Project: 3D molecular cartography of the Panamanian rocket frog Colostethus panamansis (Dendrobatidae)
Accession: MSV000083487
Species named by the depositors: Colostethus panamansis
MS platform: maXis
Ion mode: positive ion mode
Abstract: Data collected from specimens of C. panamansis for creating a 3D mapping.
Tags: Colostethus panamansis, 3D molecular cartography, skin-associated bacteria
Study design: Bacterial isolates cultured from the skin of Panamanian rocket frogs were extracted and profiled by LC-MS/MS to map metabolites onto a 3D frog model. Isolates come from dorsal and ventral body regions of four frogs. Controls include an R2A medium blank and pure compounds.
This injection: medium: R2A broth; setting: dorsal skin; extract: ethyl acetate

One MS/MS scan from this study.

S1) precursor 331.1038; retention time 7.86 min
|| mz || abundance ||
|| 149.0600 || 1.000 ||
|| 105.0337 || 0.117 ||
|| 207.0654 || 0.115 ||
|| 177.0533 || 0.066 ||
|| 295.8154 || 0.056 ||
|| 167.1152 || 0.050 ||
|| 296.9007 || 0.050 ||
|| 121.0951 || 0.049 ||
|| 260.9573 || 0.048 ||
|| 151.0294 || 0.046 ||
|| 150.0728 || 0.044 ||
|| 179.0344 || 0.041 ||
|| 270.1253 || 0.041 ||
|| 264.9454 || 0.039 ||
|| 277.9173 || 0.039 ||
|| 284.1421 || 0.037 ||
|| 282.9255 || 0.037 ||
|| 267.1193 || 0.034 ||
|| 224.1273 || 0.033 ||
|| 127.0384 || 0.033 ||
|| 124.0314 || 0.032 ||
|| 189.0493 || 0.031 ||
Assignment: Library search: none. Ranked ion formulas (unconfirmed): C15H15N4O5+, score 0.17.
